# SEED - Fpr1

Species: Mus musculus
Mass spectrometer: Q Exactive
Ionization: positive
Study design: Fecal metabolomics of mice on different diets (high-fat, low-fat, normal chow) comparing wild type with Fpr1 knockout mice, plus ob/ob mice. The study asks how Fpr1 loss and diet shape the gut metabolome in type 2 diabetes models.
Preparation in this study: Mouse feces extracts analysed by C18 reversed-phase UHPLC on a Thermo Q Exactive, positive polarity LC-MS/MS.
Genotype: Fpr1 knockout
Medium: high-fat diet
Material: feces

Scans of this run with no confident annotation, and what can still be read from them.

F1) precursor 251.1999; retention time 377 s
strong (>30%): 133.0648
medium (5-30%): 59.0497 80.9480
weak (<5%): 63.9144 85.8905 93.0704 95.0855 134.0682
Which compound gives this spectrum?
Ion formula probably C16H27O2+.
Chance of each structure for C16H26O2 [M+H]+: C=C1CCC(OC)C(C(C)=CCCC(C)C)C1=O 11%; Sclareolide, CC1(C)CCCC2(C)C1CCC1(C)OC(=O)CC12 3%; other 86%
Peaks: 133.0648 C9H9O+ loss of C7H18O; 59.0497 C3H7O+ loss of C13H20O

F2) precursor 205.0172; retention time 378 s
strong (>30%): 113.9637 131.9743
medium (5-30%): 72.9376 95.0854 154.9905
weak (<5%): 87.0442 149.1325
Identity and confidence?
Likely inorganic or metal-containing ion.

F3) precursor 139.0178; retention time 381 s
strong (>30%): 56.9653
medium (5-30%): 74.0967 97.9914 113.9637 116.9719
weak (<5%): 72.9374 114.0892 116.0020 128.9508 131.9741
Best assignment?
Likely inorganic or metal-containing ion.

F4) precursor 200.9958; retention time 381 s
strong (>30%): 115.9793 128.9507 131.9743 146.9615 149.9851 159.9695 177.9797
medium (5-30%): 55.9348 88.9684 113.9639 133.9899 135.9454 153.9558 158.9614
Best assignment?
Likely inorganic or metal-containing ion.

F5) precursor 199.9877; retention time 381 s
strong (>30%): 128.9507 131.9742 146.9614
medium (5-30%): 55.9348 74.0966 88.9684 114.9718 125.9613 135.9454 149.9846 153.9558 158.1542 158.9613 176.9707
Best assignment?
Likely inorganic or metal-containing ion.

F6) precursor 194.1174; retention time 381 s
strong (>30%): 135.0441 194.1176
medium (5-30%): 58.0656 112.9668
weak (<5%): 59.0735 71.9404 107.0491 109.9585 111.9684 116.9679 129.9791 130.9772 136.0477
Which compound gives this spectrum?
Composition C11H16NO2+; not identified further. A better scan would help confirm this.
Chance of each structure for C11H16NO2 [M]+: (4-carboxyphenyl)methyl-trimethylazanium, C[N+](C)(C)Cc1ccc(C(=O)O)cc1 47%; other 53%
Peaks: 194.1176 precursor; 135.0441 C8H7O2+ loss of C3H9N; 58.0656 C3H8N+ loss of C8H8O2

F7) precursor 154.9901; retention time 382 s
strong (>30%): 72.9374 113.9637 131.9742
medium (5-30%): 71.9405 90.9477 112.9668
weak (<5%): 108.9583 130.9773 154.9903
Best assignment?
Likely inorganic or metal-containing ion.

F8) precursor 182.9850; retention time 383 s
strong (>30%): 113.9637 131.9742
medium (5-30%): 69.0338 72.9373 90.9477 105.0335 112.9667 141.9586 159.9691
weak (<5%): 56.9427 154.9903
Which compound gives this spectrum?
Likely inorganic or metal-containing ion.
